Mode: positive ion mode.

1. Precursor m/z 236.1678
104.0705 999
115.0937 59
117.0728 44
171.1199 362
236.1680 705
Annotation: Candidate ion formulas, none certain: C11H26NO2S+, score 0.81. The first would be C11H25NO2S as [M+H]+. Assuming C11H26NO2S+: main product ions: 171.1199 C10H19S+, 117.0728 C6H13S+, 104.0705 C4H10NO2+. It comes off at 37 s.

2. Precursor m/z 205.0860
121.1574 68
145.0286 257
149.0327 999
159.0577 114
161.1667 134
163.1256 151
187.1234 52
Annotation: Ion formula probably C12H13O3+. This scan alone may not settle the call. Some main peaks are unassigned, so the spectrum may be mixed. It comes off at 120 s.

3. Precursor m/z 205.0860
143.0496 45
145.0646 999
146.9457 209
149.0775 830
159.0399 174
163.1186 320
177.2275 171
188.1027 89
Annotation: Ion formula probably C12H13O3+. This scan alone may not settle the call. Some main peaks are unassigned, so the spectrum may be mixed. It comes off at 11 s.

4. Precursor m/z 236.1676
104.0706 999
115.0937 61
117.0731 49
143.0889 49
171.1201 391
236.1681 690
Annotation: Candidate ion formulas, none certain: C11H26NO2S+, score 0.88. The first would be C11H25NO2S as [M+H]+. Assuming C11H26NO2S+: fragment formulas: 171.1201 C10H19S+, 143.0889 C8H15S+, 117.0731 C6H13S+, 104.0706 C4H10NO2+. It comes off at 111 s.

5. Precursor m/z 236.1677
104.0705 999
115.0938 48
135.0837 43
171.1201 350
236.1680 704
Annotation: Candidate ion formulas, none certain: C11H26NO2S+, score 0.84. The first would be C11H25NO2S as [M+H]+. Assuming C11H26NO2S+: peaks explained: 171.1201 C10H19S+, 135.0837 C6H15OS+, 104.0705 C4H10NO2+. It comes off at 74 s.

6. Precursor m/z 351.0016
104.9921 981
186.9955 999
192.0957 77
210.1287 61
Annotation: Probably not a sample metabolite as such: salt cluster ion, C8H12O8Na5+. It comes off at 151 s.

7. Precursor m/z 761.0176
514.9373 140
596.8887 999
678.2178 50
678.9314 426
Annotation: Probably not a sample metabolite as such: salt cluster ion, C18H27O18Na10+. This scan alone may not settle the call. It comes off at 162 s.

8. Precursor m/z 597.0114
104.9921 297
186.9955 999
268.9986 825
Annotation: Probably not a sample metabolite as such: salt cluster ion, C14H21O14Na8+. It comes off at 151 s.

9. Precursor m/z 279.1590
149.0234 999 C8H5O3+
158.9036 60
162.9299 44
196.9260 51
220.9706 101
229.9233 165
239.9217 66
252.9292 67
260.8504 46
Annotation: Ion C16H23O4+, likely [M+H]+ of C16H22O4; structure open. Likely class: Benzene and substituted derivatives. This scan alone may not settle the call. It comes off at 28 s.

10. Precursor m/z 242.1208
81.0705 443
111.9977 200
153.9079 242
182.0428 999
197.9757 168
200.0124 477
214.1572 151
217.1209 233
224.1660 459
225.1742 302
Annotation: Ion formula probably C12H20NO2S+. This scan alone may not settle the call. Some main peaks are unassigned, so the spectrum may be mixed. It comes off at 123 s.

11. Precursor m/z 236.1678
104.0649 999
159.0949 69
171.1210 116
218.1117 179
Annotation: Candidate ion formulas, none certain: C11H26NO2S+, score 0.09. It comes off at 99 s.

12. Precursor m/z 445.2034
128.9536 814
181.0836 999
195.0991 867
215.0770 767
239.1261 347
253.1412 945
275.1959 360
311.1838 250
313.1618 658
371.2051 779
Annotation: Losses from the precursor: C5H8O4 to 313.1618. It comes off at 167 s.

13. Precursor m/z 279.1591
149.0234 999 C8H5O3+
220.9704 73
252.9279 49
279.1581 48 precursor
Annotation: Ion C16H23O4+, likely [M+H]+ of C16H22O4; structure open. Likely class: Benzene and substituted derivatives. This scan alone may not settle the call. It comes off at 100 s.
Chance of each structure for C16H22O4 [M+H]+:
  Dibutyl phthalate, CCCCOC(=O)c1ccccc1C(=O)OCCCC: 29%
  Diisobutyl phthalate, CC(C)COC(=O)c1ccccc1C(=O)OCC(C)C: 9%
  MEHP, CCCCC(CC)COC(=O)c1ccccc1C(=O)O: 6%
  Octyl hydrogen phthalate, CCCCCCCCOC(=O)c1ccccc1C(=O)O: 4%
  not listed: 52%

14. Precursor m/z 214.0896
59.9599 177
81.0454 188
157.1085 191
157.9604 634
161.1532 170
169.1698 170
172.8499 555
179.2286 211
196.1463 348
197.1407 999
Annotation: Unassigned. It comes off at 85 s.

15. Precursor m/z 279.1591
149.0235 999 C8H5O3+
158.9034 48
220.9711 107
229.9245 67
239.9208 64
252.9281 78
Annotation: Ion C16H23O4+, likely [M+H]+ of C16H22O4; structure open. Likely class: Benzene and substituted derivatives. This scan alone may not settle the call. It comes off at 63 s.

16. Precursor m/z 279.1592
149.0234 999 C8H5O3+
158.9029 52
220.9715 113
229.9238 89
239.9198 65
252.9276 51
Annotation: Ion C16H23O4+, likely [M+H]+ of C16H22O4; structure open. This scan alone may not settle the call. It comes off at 51 s.

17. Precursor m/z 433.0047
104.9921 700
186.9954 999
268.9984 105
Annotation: Probably not a sample metabolite as such: salt cluster ion, C10H15O10Na6+. It comes off at 150 s.

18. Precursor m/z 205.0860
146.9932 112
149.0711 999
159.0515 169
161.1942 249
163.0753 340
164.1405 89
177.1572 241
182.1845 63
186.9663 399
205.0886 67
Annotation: The ion is C12H13O3+. May be an in-source fragment. Some main peaks are unassigned, so the spectrum may be mixed. It comes off at 35 s.

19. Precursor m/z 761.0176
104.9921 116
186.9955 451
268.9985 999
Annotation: Probably not a sample metabolite as such: salt cluster ion, C18H27O18Na10+. It comes off at 162 s.

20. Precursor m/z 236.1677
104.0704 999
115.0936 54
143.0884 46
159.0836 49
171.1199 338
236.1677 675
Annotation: Candidate ion formulas, none certain: C11H26NO2S+, score 0.86. The first would be C11H25NO2S as [M+H]+. Assuming C11H26NO2S+: main product ions: 171.1199 C10H19S+, 159.0836 C8H15OS+, 143.0884 C8H15S+, 104.0704 C4H10NO2+. It comes off at 123 s.

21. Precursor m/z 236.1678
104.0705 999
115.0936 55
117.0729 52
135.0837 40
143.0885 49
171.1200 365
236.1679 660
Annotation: Candidate ion formulas, none certain: C11H26NO2S+, score 0.81. The first would be C11H25NO2S as [M+H]+. Assuming C11H26NO2S+: fragment formulas: 171.1200 C10H19S+, 143.0885 C8H15S+, 135.0837 C6H15OS+, 117.0729 C6H13S+, 104.0705 C4H10NO2+. It comes off at 61 s.

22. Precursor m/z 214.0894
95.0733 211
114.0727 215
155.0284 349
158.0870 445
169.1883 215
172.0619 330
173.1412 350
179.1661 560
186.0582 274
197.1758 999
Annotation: Ion formula probably C10H16NO2S+. This scan alone may not settle the call. Some main peaks are unassigned, so the spectrum may be mixed. It comes off at 110 s.

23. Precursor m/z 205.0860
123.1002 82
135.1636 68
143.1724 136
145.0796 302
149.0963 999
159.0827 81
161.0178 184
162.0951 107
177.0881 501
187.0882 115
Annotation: Ion formula probably C12H13O3+. This scan alone may not settle the call. It comes off at 108 s.

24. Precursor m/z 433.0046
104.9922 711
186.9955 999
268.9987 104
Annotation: Probably not a sample metabolite as such: salt cluster ion, C10H15O10Na6+. It comes off at 159 s.

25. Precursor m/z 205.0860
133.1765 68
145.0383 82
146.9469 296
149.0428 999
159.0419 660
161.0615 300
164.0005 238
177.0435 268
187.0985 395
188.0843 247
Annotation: Ion formula probably C12H13O3+. This scan alone may not settle the call. Some main peaks are unassigned, so the spectrum may be mixed. It comes off at 46 s.

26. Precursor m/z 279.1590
149.0234 999 C8H5O3+
158.9031 62
170.9247 44
196.9273 48
220.8871 46
220.9707 158
229.9238 174
239.9198 108
252.9254 74
260.8483 50
Annotation: Ion C16H23O4+, likely [M+H]+ of C16H22O4; structure open. Likely class: Benzene and substituted derivatives. This scan alone may not settle the call. It comes off at 15 s.

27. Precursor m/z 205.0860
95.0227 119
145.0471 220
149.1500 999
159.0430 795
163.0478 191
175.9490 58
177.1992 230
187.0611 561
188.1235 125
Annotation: Ion formula probably C12H13O3+. This scan alone may not settle the call. Some main peaks are unassigned, so the spectrum may be mixed. It comes off at 71 s.

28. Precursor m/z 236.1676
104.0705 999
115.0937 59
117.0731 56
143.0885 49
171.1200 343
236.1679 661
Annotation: Candidate ion formulas, none certain: C11H26NO2S+, score 0.90. The first would be C11H25NO2S as [M+H]+. Assuming C11H26NO2S+: peaks explained: 171.1200 C10H19S+, 143.0885 C8H15S+, 117.0731 C6H13S+, 104.0705 C4H10NO2+. It comes off at 24 s.

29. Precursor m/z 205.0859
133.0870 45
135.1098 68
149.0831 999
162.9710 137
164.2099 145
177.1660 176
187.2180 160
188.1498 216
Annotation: Ion formula probably C12H13O3+. This scan alone may not settle the call. Some main peaks are unassigned, so the spectrum may be mixed. It comes off at 96 s.

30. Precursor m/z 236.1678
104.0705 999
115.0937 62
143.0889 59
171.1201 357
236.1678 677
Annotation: Candidate ion formulas, none certain: C11H26NO2S+, score 0.76. The first would be C11H25NO2S as [M+H]+. Assuming C11H26NO2S+: assigned ions: 171.1201 C10H19S+, 143.0889 C8H15S+, 104.0705 C4H10NO2+. It comes off at 98 s.

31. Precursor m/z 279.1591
149.0236 999 C8H5O3+
220.9709 49
Annotation: Ion C16H23O4+, likely [M+H]+ of C16H22O4; structure open. It comes off at 113 s.
Chance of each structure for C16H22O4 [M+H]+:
  Dibutyl phthalate, CCCCOC(=O)c1ccccc1C(=O)OCCCC: 30%
  Diisobutyl phthalate, CC(C)COC(=O)c1ccccc1C(=O)OCC(C)C: 11%
  MEHP, CCCCC(CC)COC(=O)c1ccccc1C(=O)O: 8%
  Octyl hydrogen phthalate, CCCCCCCCOC(=O)c1ccccc1C(=O)O: 5%
  not listed: 46%

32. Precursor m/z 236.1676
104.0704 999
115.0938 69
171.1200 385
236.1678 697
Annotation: Candidate ion formulas, none certain: C11H26NO2S+, score 0.89. The first would be C11H25NO2S as [M+H]+. Assuming C11H26NO2S+: fragment formulas: 171.1200 C10H19S+, 104.0704 C4H10NO2+. It comes off at 86 s.

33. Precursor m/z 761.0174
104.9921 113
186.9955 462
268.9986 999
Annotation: Probably not a sample metabolite as such: salt cluster ion, C18H27O18Na10+. It comes off at 153 s.

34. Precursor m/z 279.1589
149.0235 999 C8H5O3+
220.9708 90
229.9241 47
239.9209 43
252.9278 52
Annotation: Ion C16H23O4+, likely [M+H]+ of C16H22O4; structure open. Likely class: Benzene and substituted derivatives. This scan alone may not settle the call. It comes off at 76 s.

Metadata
MS platform: LTQ Velos ETD
Sample: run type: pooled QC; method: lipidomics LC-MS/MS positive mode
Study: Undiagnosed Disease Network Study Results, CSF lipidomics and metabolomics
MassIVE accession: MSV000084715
